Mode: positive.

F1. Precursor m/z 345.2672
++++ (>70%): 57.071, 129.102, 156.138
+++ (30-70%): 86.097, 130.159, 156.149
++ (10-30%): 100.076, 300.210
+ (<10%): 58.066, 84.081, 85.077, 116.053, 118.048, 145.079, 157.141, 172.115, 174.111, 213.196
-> Mass differences fit C2H7N to 300.210. Small ions: 156.149 C8H18N3+, 130.159 C8H20N+, 129.102 C6H13N2O+, 100.076 C5H10NO+, 86.097 C5H12N+, 85.077 C4H9N2+, 84.081 C5H10N+, 58.066 C3H8N+. Commonly read as 86.097 (leucine or isoleucine immonium), though other structures fit. Observed at 854 s.

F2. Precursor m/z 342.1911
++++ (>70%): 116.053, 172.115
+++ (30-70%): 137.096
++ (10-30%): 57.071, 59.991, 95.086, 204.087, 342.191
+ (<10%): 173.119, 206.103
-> Small ions: 95.086 C7H11+, 57.071 C4H9+. Observed at 854 s.

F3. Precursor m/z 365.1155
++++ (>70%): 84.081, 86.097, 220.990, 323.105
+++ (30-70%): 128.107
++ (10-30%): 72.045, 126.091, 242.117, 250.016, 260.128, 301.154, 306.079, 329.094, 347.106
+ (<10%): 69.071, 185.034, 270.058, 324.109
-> Ion formula probably C17H21N2O5S+. Observed at 855 s.
Annotated peaks: 270.058 C15H12NO2S+ loss of C2H9NO3; 128.107 C7H14NO+; 126.091 C7H12NO+; 86.097 C5H12N+; 84.081 C5H10N+; 72.045 C3H6NO+; 69.071 C5H9+

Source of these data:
Source given for the study: environmental samples
Study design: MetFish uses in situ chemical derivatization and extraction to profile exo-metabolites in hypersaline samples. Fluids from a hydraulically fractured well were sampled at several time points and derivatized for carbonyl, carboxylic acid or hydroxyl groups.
Sample metadata: method: carboxylic derivatization
Project: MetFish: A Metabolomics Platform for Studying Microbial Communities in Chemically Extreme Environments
